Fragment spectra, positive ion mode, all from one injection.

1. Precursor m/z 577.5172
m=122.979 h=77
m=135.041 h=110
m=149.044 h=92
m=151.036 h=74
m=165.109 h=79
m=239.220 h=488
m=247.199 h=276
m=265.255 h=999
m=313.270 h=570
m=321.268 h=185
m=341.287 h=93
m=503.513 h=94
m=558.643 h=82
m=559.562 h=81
Best ion formula, uncertain: C37H69O4+. RT 1394 s.

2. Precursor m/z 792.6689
m=252.269 h=129 C17H34N+
m=264.268 h=999 C18H34N+
m=265.272 h=105
m=282.279 h=129 C18H36NO+
m=612.608 h=27
m=614.623 h=49 C42H80NO+
m=630.618 h=29
Probably HexCer 42:2;O2, C48H91NO8, as [M+H-H2O]+. RT 1397 s.

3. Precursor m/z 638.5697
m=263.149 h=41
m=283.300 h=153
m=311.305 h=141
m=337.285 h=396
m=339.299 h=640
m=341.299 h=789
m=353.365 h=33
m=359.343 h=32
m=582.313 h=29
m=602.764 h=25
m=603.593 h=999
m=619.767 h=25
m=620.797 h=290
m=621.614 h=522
Best ion formula, uncertain: C39H76NO5+. Much of the strong signal is not assigned to this ion. RT 1400 s.

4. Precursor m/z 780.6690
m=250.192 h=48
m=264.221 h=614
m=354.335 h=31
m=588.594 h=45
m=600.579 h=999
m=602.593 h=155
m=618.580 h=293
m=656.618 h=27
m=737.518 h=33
The ion is C47H90NO7+. A better scan would help confirm this. RT 1430 s.

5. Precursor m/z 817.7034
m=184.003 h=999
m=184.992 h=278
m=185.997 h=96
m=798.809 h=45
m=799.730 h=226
Best ion formula, uncertain: C47H96N2O6P+. What was isolated is the M+2 isotope of that ion. RT 1440 s.

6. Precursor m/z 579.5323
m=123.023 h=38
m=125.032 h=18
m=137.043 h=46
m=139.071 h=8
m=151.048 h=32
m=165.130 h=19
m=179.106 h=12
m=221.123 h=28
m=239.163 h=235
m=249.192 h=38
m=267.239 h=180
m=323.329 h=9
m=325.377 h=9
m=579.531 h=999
The ion is C37H71O4+. A better scan would help confirm this. RT 1440 s.

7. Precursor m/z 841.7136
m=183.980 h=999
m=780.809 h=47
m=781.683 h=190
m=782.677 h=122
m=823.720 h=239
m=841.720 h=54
Best ion formula, uncertain: C49H98N2O6P+. A better scan would help confirm this. RT 1450 s.

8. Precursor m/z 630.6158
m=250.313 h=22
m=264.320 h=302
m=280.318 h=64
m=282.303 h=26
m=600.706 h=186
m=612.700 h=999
The ion is C42H80NO2+. A better scan would help confirm this. Much of the strong signal is not assigned to this ion. RT 1463 s.

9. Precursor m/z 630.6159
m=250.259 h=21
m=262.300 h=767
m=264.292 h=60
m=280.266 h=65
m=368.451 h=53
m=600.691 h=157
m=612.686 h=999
The ion is C42H80NO2+. A better scan would help confirm this. Much of the strong signal is not assigned to this ion. RT 1473 s.

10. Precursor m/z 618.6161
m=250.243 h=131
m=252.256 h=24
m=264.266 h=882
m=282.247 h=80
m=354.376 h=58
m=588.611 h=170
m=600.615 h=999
The ion is C41H80NO2+. A better scan would help confirm this. Much of the strong signal is not assigned to this ion. RT 1484 s.

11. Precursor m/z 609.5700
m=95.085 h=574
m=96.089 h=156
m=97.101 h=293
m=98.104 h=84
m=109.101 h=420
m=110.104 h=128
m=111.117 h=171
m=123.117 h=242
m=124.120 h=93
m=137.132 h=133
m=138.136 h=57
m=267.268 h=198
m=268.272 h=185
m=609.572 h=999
Ranked ion formulas (unconfirmed): C41H73N2O+, score 0.10. Small ions: 137.132 C10H17+, 123.117 C9H15+, 111.117 C8H15+, 109.101 C8H13+, 97.101 C7H13+, 95.085 C7H11+. RT 1496 s.

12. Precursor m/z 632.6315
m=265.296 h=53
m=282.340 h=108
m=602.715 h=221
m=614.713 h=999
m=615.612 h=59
The ion is C42H82NO2+. A better scan would help confirm this. Much of the strong signal is not assigned to this ion. RT 1503 s.

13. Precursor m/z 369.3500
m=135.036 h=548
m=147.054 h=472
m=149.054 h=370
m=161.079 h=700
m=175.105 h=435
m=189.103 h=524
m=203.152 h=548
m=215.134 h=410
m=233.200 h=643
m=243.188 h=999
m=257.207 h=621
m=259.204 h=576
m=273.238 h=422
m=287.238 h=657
The ion is C27H45+. A better scan would help confirm this. Much of the strong signal is not assigned to this ion. RT 1507 s.

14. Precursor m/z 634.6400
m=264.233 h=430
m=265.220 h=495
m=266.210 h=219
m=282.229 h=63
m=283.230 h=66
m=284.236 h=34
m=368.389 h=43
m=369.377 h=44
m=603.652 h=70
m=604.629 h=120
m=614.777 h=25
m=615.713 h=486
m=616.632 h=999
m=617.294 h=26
Best ion formula, uncertain: C42H82NO2+. What was isolated is the M+2 isotope of that ion. RT 1510 s.

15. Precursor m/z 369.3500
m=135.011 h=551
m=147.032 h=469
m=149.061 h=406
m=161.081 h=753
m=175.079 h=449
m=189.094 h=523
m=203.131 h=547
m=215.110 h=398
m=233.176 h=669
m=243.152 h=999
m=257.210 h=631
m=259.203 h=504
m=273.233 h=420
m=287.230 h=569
The ion is C27H45+. A better scan would help confirm this. Much of the strong signal is not assigned to this ion. RT 1516 s.

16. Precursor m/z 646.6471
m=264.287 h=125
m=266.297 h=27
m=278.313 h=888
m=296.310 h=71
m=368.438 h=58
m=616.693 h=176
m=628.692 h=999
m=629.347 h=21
The ion is C43H84NO2+. A better scan would help confirm this. Much of the strong signal is not assigned to this ion. RT 1520 s.

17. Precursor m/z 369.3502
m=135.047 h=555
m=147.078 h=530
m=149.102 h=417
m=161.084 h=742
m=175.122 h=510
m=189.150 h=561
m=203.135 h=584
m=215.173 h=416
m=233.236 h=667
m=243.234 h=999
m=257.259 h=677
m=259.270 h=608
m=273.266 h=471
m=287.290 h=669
The ion is C27H45+. A better scan would help confirm this. Much of the strong signal is not assigned to this ion. RT 1535 s.

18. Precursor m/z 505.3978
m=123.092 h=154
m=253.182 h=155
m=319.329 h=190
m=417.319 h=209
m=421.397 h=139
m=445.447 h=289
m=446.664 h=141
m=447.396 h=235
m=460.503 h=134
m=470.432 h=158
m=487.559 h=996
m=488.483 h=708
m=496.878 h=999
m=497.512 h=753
Best ion formula, uncertain: C30H53N2O4+. A better scan would help confirm this. Much of the strong signal is not assigned to this ion. RT 1536 s.

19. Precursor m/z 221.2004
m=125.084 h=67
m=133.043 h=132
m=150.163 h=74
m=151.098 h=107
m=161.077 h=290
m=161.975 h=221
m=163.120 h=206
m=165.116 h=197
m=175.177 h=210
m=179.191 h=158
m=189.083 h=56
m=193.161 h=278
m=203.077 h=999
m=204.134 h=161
Mass differences fit C2H2O to 179.191. RT 1538 s.

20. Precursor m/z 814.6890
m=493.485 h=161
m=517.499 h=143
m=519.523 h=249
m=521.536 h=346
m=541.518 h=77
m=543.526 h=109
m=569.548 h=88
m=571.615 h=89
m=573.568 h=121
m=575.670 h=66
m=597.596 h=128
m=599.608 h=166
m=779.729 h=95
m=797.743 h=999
Best ion formula, uncertain: C51H92NO6+. RT 1541 s.

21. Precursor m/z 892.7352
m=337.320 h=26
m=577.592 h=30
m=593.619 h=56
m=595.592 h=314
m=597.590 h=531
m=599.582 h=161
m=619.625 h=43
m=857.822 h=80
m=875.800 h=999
Best ion formula, uncertain: C57H98NO6+. A better scan would help confirm this. RT 1552 s.

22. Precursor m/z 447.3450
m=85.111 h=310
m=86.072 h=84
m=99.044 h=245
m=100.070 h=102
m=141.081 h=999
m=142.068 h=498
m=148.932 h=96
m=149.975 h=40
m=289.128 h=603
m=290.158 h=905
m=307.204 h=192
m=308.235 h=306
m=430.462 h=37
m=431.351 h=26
Best ion formula, uncertain: C28H47O4+. A better scan would help confirm this. Much of the strong signal is not assigned to this ion. RT 1554 s.

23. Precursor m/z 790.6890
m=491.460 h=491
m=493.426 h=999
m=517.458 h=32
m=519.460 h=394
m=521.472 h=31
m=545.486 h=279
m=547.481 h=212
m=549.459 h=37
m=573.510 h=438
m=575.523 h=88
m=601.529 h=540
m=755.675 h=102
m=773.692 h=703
The ion is C49H92NO6+. A better scan would help confirm this. RT 1555 s.

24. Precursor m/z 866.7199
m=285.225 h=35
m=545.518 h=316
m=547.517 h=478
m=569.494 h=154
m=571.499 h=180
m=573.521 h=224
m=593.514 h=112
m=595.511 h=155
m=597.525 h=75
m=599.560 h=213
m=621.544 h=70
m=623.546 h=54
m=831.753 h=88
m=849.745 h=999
Best ion formula, uncertain: C55H96NO6+. RT 1557 s.

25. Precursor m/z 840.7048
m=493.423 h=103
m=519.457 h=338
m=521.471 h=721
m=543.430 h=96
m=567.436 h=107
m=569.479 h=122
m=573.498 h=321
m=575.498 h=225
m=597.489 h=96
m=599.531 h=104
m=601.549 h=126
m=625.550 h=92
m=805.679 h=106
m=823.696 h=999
Best ion formula, uncertain: C53H94NO6+. RT 1558 s.

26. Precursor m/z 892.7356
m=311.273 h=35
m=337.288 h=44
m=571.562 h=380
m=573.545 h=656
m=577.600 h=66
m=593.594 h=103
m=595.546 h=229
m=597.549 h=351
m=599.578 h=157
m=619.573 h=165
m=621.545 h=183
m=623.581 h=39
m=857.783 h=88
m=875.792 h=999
Best ion formula, uncertain: C57H98NO6+. RT 1561 s.

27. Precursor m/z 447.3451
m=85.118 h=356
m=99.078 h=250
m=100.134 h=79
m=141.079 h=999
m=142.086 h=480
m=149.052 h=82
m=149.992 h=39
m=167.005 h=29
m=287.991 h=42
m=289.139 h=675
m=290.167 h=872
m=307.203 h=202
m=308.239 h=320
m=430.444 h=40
Best ion formula, uncertain: C28H47O4+. A better scan would help confirm this. Much of the strong signal is not assigned to this ion. RT 1564 s.

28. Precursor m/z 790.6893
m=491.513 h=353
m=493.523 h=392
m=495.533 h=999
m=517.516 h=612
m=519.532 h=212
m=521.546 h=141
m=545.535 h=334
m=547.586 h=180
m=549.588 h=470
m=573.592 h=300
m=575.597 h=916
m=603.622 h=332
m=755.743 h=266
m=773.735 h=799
Best ion formula, uncertain: C49H92NO6+. A better scan would help confirm this. RT 1569 s.

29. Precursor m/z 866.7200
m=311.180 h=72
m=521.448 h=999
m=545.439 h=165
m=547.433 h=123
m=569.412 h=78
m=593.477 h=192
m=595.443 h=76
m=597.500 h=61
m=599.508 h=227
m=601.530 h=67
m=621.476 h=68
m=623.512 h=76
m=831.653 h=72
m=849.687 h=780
The ion is C55H96NO6+. RT 1571 s.

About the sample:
Instrument: LTQ Velos ETD
Method: LC-MS/MS lipidomics positive mode
Run type: pooled QC
Study: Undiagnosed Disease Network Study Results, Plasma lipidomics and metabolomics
